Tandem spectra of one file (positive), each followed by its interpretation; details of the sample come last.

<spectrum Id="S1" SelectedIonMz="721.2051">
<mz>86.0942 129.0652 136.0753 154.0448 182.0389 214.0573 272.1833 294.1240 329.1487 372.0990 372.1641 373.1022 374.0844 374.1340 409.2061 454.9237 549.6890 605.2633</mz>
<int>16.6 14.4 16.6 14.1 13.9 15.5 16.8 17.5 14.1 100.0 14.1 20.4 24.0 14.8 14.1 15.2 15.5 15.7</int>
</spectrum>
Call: Tentative composition C32H38N6NaO8S2+. This scan alone may not settle the call. Estimated probability 0.68. Retention time: 3.6 min.
Annotated peaks: 605.2633: C32H37N4O8+ | 182.0389: C7H8N3OS+ | 136.0753: C8H10NO+ | 129.0652: C5H9N2O2+

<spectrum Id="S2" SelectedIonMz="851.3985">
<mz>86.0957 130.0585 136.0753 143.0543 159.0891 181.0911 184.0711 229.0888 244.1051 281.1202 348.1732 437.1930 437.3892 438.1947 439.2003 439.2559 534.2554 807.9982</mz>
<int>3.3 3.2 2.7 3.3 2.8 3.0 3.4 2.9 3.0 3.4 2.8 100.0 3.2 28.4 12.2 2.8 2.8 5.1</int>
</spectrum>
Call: Tentative composition C48H60NaO12+. Estimated probability 0.79. Retention time: 5.9 min.

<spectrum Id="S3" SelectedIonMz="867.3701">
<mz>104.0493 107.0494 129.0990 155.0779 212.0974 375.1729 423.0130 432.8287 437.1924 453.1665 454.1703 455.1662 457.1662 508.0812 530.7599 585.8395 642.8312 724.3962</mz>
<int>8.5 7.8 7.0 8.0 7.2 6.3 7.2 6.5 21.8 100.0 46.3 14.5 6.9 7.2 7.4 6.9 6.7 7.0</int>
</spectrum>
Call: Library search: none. Formula: undetermined. Small ions: 104.0493 C7H6N+. Retention time: 6.0 min.

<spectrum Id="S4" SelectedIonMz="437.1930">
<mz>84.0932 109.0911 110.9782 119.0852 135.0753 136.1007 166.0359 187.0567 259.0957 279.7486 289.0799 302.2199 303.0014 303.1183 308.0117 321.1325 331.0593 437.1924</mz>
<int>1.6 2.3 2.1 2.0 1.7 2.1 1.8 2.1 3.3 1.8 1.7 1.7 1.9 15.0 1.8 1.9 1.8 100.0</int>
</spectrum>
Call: Tentative composition C24H30NaO6+. Estimated probability 0.85. Retention time: 6.1 min.
Chance of each structure for C24H30O6 [M+Na]+: Eplerenone, COC(=O)C1CC2=CC(=O)CCC2(C)C23OC2CC2(C)C(CCC24CCC(=O)O4)C13, p=0.30 | CCc1ccc(C2OC3COC(c4ccc(CC)cc4)OC3C(C(O)CO)O2)cc1, p=0.06 | Dimethyldibenzylidene sorbitol, Cc1ccc(C2OC3COC(c4ccc(C)c(C)c4)OC3C(C(O)CO)O2)cc1C, p=0.05 | none of these, p=0.59
Annotated peaks: 437.1924: C24H30NaO6+ (precursor) | 303.1183: C15H20NaO5+ | 187.0567: C6H12NaO5+ | 119.0852: C9H11+

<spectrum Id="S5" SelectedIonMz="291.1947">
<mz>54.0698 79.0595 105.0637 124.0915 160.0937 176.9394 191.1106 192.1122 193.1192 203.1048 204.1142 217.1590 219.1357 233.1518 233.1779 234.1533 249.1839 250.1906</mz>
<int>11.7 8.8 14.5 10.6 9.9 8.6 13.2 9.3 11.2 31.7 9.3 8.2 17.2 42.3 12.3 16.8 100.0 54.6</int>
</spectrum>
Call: The ion is C18H27O3+. This scan alone may not settle the call. Retention time: 6.6 min.

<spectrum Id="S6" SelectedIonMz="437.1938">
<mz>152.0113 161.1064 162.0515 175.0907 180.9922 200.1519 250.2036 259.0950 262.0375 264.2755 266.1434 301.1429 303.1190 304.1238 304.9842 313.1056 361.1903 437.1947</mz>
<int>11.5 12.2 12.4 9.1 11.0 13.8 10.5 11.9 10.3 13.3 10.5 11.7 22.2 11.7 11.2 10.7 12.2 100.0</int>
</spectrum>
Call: Tentative composition C24H30NaO6+. This scan alone may not settle the call. Retention time: 6.6 min.

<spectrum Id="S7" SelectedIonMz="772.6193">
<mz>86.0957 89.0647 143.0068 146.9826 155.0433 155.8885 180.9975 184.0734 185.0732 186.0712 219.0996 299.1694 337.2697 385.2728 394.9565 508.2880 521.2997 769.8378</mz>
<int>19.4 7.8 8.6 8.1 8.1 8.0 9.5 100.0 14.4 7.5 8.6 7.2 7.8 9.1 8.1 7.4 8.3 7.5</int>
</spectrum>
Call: C44H87NO7P+; most likely C44H86NO7P as [M+H]+. No structure assigned. Estimated probability 0.88. Retention time: 7.1 min.
Annotated peaks: 86.0957: C5H12N+

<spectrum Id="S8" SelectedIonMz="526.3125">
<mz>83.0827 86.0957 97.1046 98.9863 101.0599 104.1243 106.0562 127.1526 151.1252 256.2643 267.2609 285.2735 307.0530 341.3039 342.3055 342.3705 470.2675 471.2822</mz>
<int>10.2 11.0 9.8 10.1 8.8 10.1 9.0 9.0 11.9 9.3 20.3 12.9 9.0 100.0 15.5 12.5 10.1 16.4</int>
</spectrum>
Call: A weak lead: LPS 18:0, C24H48NO9P, [M+H]+. Estimated probability 0.57. Retention time: 7.1 min.
Annotated peaks: 341.3039: C21H41O3+ | 256.2643: C16H34NO+ | 101.0599: C5H9O2+ | 86.0957: C5H12N+

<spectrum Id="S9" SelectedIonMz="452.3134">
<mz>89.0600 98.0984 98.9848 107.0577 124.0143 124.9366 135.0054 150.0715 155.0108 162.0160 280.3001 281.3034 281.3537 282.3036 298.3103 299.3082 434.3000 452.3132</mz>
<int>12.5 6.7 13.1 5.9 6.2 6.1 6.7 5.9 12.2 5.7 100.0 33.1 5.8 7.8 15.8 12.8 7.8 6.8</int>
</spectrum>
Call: Likely the lipid LPE O-17:1 (C22H46NO6P, [M+H]+). Estimated probability 0.74. Retention time: 7.2 min.
Annotated peaks: 452.3132: C22H47NO6P+ (precursor) | 434.3000: C22H45NO5P+ (H2O lost) | 298.3103: C19H40NO+ | 280.3001: C19H38N+ | 162.0160: CH9NO6P+ | 155.0108: C3H8O5P+ | 98.9848: H4O4P+

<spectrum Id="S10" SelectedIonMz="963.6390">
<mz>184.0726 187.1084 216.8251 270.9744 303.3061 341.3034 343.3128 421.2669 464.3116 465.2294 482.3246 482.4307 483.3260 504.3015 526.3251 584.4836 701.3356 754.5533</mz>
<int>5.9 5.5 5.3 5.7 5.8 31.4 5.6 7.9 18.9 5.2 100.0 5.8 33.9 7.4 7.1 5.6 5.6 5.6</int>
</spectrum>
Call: Tentative composition C46H97N2O14P2+. This scan alone may not settle the call. Estimated probability 0.69. Retention time: 7.3 min.
Annotated peaks: 754.5533: C39H82NO8P2+ | 464.3116: C23H47NO6P+ | 341.3034: C21H41O3+ | 303.3061: C22H39+ | 187.1084: C8H15N2O3+

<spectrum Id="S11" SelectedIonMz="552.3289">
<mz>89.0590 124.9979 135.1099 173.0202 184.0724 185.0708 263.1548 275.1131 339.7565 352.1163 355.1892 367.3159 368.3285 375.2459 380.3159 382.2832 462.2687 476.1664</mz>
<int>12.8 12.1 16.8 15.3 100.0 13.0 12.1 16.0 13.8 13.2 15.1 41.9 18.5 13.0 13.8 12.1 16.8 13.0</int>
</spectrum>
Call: Tentative composition C26H51NO9P+. Estimated probability 0.54. Retention time: 7.4 min.
Annotated peaks: 380.3159: C23H42NO3+ | 355.1892: C15H32O7P+ | 352.1163: C13H23NO8P+ | 173.0202: C3H10O6P+ | 89.0590: C4H9O2+

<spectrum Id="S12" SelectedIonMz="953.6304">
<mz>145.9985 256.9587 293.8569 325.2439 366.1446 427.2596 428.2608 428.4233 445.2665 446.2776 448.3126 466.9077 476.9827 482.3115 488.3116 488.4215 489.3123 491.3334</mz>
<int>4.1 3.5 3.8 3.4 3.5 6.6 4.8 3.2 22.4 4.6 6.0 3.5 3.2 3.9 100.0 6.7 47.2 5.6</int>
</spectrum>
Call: A weak lead: LPE O-18:1, C23H48NO6P, [2M+Na]+. This ion alone may not settle the call. Estimated probability 0.51. Retention time: 7.5 min.
Annotated peaks: 145.9985: C2H6NNaO3P+

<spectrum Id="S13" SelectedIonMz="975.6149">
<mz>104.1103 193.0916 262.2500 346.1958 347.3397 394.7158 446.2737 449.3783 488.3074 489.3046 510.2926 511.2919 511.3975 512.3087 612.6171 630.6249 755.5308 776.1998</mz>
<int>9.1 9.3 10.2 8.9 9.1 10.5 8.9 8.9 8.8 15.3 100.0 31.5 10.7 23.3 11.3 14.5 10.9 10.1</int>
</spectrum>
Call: Tentatively 001, RAD, COC1CC2CCC(C)C(O)(O2)C(=O)C(=O)N2CCCCC2C(=O)OC(C(C)CC2CCC(OCCO)C(OC)C2)CC(=O)C(C)C=C(C)C(O)C(OC)C(=O)C(C)CC(C)C=CC=CC=C1C (C53H83NO14, [M+NH4]+). Estimated probability 0.56. Retention time: 7.6 min.
Chance of each structure for C53H83NO14 [M+NH4]+: 001, RAD, COC1CC2CCC(C)C(O)(O2)C(=O)C(=O)N2CCCCC2C(=O)OC(C(C)CC2CCC(OCCO)C(OC)C2)CC(=O)C(C)C=C(C)C(O)C(OC)C(=O)C(C)CC(C)C=CC=CC=C1C, p=0.56 | none of these, p=0.44
Annotated peaks: 510.2926: C23H44NO11+ | 488.3074: C21H46NO11+ | 449.3783: C32H49O+ | 446.2737: C22H40NO8+ | 347.3397: C23H43N2+

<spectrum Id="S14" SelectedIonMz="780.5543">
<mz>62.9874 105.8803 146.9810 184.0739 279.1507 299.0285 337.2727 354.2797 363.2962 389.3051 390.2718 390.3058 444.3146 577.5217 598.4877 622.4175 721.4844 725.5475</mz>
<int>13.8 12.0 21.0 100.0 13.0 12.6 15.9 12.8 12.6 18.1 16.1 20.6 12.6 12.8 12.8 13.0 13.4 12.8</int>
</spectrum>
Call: Likely the lipid PC 36:5 (C44H78NO8P, [M+H]+). Estimated probability 0.74. Retention time: 7.7 min.
Annotated peaks: 725.5475: C42H78O7P+ (C2HNO lost) | 721.4844: C41H70O8P+ (C3H9N lost) | 389.3051: C25H41O3+ | 354.2797: C24H36NO+ | 337.2727: C21H37O3+

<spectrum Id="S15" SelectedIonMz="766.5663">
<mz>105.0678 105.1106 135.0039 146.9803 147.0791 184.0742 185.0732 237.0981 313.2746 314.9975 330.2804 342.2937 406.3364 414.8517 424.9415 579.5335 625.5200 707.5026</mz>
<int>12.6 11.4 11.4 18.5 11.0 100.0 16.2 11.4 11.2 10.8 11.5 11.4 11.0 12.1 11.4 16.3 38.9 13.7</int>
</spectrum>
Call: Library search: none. Formula: undetermined. Retention time: 7.8 min.

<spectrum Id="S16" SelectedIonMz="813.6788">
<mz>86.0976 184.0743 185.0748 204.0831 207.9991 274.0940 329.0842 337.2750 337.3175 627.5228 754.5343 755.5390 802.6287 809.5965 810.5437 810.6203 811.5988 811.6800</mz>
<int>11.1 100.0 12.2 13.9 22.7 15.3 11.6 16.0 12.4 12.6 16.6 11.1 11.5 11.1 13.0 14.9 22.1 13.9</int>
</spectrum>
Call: The ion is C47H94N2O6P+. This scan alone may not settle the call. Retention time: 8.2 min.

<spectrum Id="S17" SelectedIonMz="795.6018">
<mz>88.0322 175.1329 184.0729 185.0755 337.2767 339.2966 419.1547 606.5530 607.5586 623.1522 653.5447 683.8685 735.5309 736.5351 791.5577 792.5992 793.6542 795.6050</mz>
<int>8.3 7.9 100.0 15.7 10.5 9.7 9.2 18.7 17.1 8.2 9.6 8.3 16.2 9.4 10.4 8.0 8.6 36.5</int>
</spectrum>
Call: A weak lead: SM 40:5;O3, C45H83N2O7P, [M+H]+. Estimated probability 0.57. Retention time: 8.2 min.
Annotated peaks: 795.6050: C45H84N2O7P+ (precursor) | 735.5309: C43H76O7P+ (C2H8N2 lost) | 175.1329: C9H19O3+

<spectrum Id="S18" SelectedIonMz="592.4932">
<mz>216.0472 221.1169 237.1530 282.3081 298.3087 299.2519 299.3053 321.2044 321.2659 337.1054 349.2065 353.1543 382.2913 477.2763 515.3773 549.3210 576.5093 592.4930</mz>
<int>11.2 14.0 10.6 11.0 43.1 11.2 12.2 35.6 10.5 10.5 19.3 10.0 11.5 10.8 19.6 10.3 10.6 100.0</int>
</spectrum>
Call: Tentative composition C36H66NO5+. Retention time: 8.4 min.

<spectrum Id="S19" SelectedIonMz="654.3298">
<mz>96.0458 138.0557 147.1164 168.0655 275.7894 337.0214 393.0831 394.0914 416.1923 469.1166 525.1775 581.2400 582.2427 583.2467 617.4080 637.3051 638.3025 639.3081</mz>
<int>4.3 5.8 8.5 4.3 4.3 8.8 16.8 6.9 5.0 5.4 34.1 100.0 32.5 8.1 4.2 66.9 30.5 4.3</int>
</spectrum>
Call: Tentative composition C33H54NO8P2+. The call may need more than this one scan. Estimated probability 0.62. Retention time: 8.6 min.
Annotated peaks: 638.3025: C32H50NO8P2+ (CH4 lost) | 637.3051: C33H51O8P2+ (NH3 lost) | 581.2400: C29H43O8P2+ (C4H11N lost) | 525.1775: C25H35O8P2+ | 469.1166: C21H27O8P2+ | 168.0655: C8H10NO3+ | 147.1164: C11H15+

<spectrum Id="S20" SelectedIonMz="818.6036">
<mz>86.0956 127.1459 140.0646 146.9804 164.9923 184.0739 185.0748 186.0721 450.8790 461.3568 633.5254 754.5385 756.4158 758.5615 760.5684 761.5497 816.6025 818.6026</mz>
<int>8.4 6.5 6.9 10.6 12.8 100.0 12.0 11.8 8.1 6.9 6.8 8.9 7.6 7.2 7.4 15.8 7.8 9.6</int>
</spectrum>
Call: C48H85NO7P+; most likely C48H84NO7P as [M+H]+. No structure assigned. Estimated probability 0.74. Retention time: 8.7 min.
Annotated peaks: 818.6026: C48H85NO7P+ (precursor) | 761.5497: C45H78O7P+ (C3H7N lost) | 760.5684: C45H79NO6P+ (C3H6O lost) | 86.0956: C5H12N+

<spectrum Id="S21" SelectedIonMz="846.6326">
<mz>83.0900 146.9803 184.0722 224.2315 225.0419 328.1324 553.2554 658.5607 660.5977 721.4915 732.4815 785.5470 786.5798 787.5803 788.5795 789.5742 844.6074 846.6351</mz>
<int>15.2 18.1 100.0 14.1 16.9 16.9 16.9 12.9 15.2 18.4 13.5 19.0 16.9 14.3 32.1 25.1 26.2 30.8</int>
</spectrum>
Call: Tentative composition C48H90NNaO7P+. This ion alone may not settle the call. Retention time: 8.7 min.

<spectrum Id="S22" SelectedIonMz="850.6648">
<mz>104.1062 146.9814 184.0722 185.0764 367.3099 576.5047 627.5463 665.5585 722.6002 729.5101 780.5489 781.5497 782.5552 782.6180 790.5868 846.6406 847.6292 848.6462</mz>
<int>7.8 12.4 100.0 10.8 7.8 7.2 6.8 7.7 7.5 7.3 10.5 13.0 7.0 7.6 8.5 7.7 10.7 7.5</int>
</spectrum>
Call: C50H93NO7P+; most likely C50H92NO7P as [M+H]+. No structure assigned. Class: Glycerophospholipids. Estimated probability 0.74. Retention time: 8.7 min.
Annotated peaks: 782.6180: C49H85NO4P+ (CH8O3 lost) | 627.5463: C38H76O4P+ | 104.1062: C5H14NO+

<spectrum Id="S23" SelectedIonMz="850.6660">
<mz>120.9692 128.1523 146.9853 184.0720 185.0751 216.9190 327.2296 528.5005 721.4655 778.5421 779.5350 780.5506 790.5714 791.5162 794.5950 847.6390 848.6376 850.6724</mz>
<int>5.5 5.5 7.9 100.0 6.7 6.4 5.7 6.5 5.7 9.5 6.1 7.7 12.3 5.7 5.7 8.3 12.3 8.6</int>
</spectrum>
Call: Likely the lipid PC O-42:5 (C50H92NO7P, [M+H]+). Estimated probability 0.85. Retention time: 9.2 min.
Annotated peaks: 850.6724: C50H93NO7P+ (precursor) | 528.5005: C32H66NO4+ | 120.9692: C2H2O4P+

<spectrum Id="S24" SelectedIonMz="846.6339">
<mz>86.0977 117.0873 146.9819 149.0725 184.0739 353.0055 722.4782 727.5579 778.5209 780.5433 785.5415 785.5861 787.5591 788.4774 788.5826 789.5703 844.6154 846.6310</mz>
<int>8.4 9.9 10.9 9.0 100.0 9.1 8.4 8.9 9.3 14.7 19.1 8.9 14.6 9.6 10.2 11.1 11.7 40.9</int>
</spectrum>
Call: A weak lead: PC O-42:7, C50H88NO7P, [M+H]+. Estimated probability 0.57. Retention time: 9.3 min.
Annotated peaks: 846.6310: C50H89NO7P+ (precursor) | 789.5703: C46H80NO7P+• | 787.5591: C47H80O7P+ (C3H9N lost) | 785.5861: C48H82O6P+ (C2H7NO lost)

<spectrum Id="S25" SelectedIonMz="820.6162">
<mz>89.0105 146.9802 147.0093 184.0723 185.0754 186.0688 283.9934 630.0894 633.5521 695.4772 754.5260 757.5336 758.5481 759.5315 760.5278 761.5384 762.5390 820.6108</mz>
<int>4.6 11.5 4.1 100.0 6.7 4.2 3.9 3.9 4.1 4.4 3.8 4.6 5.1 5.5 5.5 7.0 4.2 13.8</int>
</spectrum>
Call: Likely the lipid PC O-40:6 (C48H86NO7P, [M+H]+). Estimated probability 0.74. Retention time: 9.4 min.
Annotated peaks: 762.5390: C44H77NO7P+ (C4H10 lost) | 758.5481: C45H77NO6P+ (C3H10O lost)

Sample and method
Sample origin: Homo sapiens
Mass spectrometer: maXis
Study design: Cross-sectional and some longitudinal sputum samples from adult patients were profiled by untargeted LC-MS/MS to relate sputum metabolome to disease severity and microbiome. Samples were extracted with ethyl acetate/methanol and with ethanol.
Sample metadata: material: sputum; method: C18 reversed-phase, positive ESI, maXis qTOF
Title: Cross Sectional CF Sputum Samples
Accession: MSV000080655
